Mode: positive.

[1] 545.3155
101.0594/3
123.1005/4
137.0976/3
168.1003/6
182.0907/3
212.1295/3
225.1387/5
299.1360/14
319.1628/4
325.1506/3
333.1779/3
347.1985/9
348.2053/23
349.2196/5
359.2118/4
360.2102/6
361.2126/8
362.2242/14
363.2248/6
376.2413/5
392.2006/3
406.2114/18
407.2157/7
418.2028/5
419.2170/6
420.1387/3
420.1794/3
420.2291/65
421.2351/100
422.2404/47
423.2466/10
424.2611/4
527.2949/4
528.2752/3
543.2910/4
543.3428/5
Ion formula probably C32H41N4O4+. Class: Tetrapyrroles and derivatives. Confidence 0.82. Retention time: 264 s.
Peaks: 421.2351 C25H31N3O3+•; 420.2291 C25H30N3O3+; 418.2028 C26H28NO4+; 406.2114 C24H28N3O3+; 362.2242 C23H28N3O+; 361.2126 C20H29N2O4+; 348.2053 C19H28N2O4+•; 347.1985 C19H27N2O4+; 225.1387 C15H17N2+

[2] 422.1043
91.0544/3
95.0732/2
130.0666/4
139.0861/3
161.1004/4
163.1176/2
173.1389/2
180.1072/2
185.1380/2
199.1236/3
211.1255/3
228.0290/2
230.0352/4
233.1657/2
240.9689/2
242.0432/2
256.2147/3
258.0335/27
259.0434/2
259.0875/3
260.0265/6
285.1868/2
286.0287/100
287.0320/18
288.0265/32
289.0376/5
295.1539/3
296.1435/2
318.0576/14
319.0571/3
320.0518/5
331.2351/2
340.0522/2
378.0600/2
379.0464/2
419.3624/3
Formula candidates: C18H20N3O7S+ (score 0.49, explains 87%). Retention time: 269 s.

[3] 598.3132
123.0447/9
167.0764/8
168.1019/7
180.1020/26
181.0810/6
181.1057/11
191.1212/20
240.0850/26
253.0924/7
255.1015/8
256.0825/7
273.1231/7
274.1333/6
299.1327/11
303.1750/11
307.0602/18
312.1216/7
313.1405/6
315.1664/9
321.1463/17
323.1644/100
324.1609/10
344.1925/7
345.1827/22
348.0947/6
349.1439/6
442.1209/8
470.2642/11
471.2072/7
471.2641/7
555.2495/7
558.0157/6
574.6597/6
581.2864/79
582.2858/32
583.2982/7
Losses from the precursor: NH3 to 581.2864. Fragments with one fitting formula: 123.0447 C7H7O2+. Formula candidates: C33H48N3O3S2+ (score 0.18, explains 97%). Retention time: 270 s.

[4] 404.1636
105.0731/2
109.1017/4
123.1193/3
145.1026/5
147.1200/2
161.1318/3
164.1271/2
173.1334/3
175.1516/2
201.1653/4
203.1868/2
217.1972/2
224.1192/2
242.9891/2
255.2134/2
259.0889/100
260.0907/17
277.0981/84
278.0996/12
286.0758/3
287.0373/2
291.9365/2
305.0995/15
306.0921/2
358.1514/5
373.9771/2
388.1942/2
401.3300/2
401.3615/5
Ion formula probably C23H22N3O4+. This scan alone may not settle the call. Retention time: 285 s.

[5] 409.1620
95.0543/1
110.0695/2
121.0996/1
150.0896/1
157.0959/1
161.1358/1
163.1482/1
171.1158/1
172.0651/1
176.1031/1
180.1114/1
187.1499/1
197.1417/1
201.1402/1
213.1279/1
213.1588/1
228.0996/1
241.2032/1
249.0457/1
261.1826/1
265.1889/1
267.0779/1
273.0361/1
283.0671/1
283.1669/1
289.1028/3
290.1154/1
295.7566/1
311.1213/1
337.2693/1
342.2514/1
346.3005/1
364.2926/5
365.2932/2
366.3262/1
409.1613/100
Ion formula probably C22H26NaO6+. This scan alone may not settle the call. Retention time: 292 s.

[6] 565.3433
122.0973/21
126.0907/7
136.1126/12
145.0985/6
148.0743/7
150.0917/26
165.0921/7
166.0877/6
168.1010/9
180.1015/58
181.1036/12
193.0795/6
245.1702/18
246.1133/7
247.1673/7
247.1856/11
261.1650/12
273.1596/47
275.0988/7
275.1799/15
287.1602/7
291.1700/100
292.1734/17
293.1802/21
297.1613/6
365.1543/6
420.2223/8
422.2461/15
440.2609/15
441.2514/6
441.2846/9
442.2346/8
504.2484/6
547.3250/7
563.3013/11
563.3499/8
Fragments with one fitting formula: 165.0921 C10H13O2+, 150.0917 C9H12NO+, 136.1126 C9H14N+, 122.0973 C8H12N+. Retention time: 296 s.

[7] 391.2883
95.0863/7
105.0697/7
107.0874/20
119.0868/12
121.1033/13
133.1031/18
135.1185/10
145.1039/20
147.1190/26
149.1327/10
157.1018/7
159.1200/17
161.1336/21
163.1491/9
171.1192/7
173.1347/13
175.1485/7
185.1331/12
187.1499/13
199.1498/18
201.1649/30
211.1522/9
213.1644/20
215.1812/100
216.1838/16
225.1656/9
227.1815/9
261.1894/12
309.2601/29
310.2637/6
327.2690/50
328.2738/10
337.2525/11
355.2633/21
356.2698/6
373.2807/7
Fragments with one fitting formula: 163.1491 C12H19+, 161.1336 C12H17+, 157.1018 C12H13+, 149.1327 C11H17+, 105.0697 C8H9+, 95.0863 C7H11+. Retention time: 297 s.

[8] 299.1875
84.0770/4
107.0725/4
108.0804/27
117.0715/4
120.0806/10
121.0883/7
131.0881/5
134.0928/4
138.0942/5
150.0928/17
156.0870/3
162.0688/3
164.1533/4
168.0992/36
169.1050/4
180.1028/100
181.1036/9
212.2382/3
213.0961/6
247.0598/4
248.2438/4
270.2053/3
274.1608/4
Fragments with one fitting formula: 120.0806 C8H10N+, 108.0804 C7H10N+. Retention time: 300 s.

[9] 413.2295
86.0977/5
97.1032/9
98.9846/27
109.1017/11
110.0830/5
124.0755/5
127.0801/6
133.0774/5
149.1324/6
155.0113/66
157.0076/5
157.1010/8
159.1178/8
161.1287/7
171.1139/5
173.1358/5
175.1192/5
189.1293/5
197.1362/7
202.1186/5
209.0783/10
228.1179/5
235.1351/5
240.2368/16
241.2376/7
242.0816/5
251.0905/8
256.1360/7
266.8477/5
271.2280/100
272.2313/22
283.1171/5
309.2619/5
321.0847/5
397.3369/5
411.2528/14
Ion formula probably C18H38O8P+. Confidence 0.52. Retention time: 305 s.
Peaks: 271.2280 C16H31O3+; 159.1178 C12H15+; 157.1010 C12H13+; 155.0113 C3H8O5P+; 149.1324 C11H17+; 109.1017 C8H13+; 98.9846 H4O4P+
Ranked candidates for C18H37O8P [M+H]+: 16% CCCCCCCCCCCC(=O)OCCCOP(=O)(O)OCC(O)CO; 5% CCCCCCCCCCCCCC(=O)OC(COCO)COP(=O)(O)O; 79% not listed

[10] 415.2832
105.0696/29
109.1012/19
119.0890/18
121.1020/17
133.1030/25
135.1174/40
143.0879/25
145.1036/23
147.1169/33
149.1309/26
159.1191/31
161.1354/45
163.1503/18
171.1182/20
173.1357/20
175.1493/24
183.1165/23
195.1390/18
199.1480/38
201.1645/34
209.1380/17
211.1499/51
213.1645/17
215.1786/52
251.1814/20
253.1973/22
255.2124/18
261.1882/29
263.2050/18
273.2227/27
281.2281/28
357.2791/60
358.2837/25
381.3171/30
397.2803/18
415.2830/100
[M+Na]+ of C24H40O4; a weak lead is ChenoDeoxyCholic acid, CC(CCC(=O)O)C1CCC2C3C(O)CC4CC(O)CCC4(C)C3CCC12C or something close to it. Class: Steroids and steroid derivatives. Confidence 0.70. Retention time: 318 s.
Peaks: 415.2830 C24H40NaO4+ precursor; 281.2281 C21H29+; 273.2227 C19H29O+; 255.2124 C19H27+; 213.1645 C16H21+; 201.1645 C15H21+; 199.1480 C15H19+; 195.1390 C12H19O2+; 183.1165 C14H15+; 175.1493 C13H19+; 147.1169 C11H15+; 135.1174 C10H15+; 121.1020 C9H13+; 109.1012 C8H13+; 105.0696 C8H9+
Ranked candidates for C24H40O4 [M+Na]+: 11% ChenoDeoxyCholic acid, CC(CCC(=O)O)C1CCC2C3C(O)CC4CC(O)CCC4(C)C3CCC12C; 6% Deoxycholic acid, CC(CCC(=O)O)C1CCC2C3CCC4CC(O)CCC4(C)C3CC(O)C12C; 83% not listed

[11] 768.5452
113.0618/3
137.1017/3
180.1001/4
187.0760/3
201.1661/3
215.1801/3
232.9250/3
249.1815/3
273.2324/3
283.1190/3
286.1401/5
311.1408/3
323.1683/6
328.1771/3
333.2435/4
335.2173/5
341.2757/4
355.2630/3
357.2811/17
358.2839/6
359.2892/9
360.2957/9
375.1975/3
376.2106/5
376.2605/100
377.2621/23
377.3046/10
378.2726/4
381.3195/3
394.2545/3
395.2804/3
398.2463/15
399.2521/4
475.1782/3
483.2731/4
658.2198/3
Ion formula probably C42H70N7O6+. Another ion of the same compound would help confirm this. Confidence 0.69. Retention time: 318 s.
Peaks: 376.2605 C21H34N3O3+; 360.2957 C17H38N5O3+; 357.2811 C24H37O2+; 335.2173 C15H31N2O6+; 323.1683 C10H23N6O6+

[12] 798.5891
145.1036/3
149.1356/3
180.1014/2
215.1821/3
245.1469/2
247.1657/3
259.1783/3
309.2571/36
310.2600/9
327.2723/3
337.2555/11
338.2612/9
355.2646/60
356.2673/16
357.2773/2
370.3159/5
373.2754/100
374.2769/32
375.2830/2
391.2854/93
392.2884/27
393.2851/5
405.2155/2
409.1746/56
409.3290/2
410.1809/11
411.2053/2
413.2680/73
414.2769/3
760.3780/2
[2M+NH4]+ of C24H38O4; a weak lead is 12-Ketolithocholic acid, CC(CCC(=O)O)C1CCC2C3CCC4CC(O)CCC4(C)C3CC(=O)C12C or something close to it. Another ion of the same compound would help confirm this. Confidence 0.65. Retention time: 329 s.
Peaks: 413.2680 C26H37O4+; 409.1746 C20H27NO8+•; 393.2851 C20H41O7+; 391.2854 C24H39O4+; 373.2754 C24H37O3+; 355.2646 C24H35O2+; 309.2571 C23H33+

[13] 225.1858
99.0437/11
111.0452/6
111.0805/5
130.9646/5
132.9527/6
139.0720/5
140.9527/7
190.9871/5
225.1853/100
Ion formula probably C14H25O2+. Retention time: 330 s.

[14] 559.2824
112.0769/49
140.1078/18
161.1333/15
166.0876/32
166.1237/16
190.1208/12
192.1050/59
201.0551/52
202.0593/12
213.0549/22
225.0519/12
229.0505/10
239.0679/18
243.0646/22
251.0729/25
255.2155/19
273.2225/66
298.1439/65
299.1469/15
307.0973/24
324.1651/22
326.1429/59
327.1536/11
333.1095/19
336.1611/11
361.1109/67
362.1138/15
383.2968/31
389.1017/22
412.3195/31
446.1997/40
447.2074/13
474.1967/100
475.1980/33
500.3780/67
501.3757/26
Ion formula probably C33H39N2O6+. Confidence 0.67. Retention time: 335 s.
Peaks: 447.2074 C30H27N2O2+; 446.1997 C30H26N2O2+•; 389.1017 C23H17O6+; 336.1611 C21H22NO3+; 333.1095 C16H17N2O6+; 326.1429 C22H18N2O+•; 307.0973 C19H15O4+; 298.1439 C18H20NO3+; 273.2225 C19H29O+; 243.0646 C14H11O4+; 239.0679 C10H11N2O5+; 229.0505 C13H9O4+; 225.0519 C9H9N2O5+; 213.0549 C13H9O3+; 201.0551 C12H9O3+; 166.1237 C10H16NO+; 161.1333 C12H17+; 140.1078 C8H14NO+; 112.0769 C6H10NO+
Ranked candidates for C33H38N2O6 [M+H]+: 7% O=C(C1C=CC(c2ccc3c(c2)OCO3)C(C(=O)N2CCCCC2)C1Cc1ccc2c(c1)OCO2)N1CCCCC1 (in silico); 3% O=C(C1C=CC(c2ccc3c(c2)OCO3)C(Cc2ccc3c(c2)OCO3)C1C(=O)N1CCCCC1)N1CCCCC1 (in silico); 90% not listed

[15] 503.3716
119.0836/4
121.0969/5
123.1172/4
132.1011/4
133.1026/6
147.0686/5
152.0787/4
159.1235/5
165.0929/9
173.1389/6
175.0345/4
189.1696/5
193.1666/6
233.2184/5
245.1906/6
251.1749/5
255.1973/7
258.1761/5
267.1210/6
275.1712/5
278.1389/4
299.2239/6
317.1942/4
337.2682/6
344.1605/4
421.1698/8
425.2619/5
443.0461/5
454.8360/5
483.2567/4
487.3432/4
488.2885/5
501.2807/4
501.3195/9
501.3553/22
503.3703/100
Fragments with one fitting formula: 159.1235 C6H15N4O+, 123.1172 C9H15+, 121.0969 C4H13N2O2+. Retention time: 337 s.

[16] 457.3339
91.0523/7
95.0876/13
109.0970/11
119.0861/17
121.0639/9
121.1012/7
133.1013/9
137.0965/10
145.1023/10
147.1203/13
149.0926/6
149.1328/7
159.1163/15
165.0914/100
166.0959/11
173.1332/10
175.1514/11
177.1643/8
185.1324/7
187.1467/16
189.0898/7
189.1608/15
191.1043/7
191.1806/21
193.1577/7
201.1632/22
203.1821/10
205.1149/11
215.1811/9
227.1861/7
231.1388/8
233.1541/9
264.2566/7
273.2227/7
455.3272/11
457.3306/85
Ion formula probably C29H45O4+. Confidence 0.54. Retention time: 340 s.
Peaks: 273.2227 C19H29O+; 233.1541 C15H21O2+; 231.1388 C15H19O2+; 201.1632 C15H21+; 191.1806 C14H23+; 185.1324 C14H17+; 177.1643 C13H21+; 173.1332 C13H17+; 165.0914 C10H13O2+; 159.1163 C12H15+; 149.1328 C11H17+; 145.1023 C11H13+; 137.0965 C9H13O+; 133.1013 C10H13+; 121.1012 C9H13+; 119.0861 C9H11+

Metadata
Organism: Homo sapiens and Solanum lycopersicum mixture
Acquired on: maXis
This injection: serum percent: 0; extract: 70/30 methanol/water, SPE Oasis HLB; material: mixture of human serum (NIST SRM 1950), human fecal extracts and tomato seedling extract
Data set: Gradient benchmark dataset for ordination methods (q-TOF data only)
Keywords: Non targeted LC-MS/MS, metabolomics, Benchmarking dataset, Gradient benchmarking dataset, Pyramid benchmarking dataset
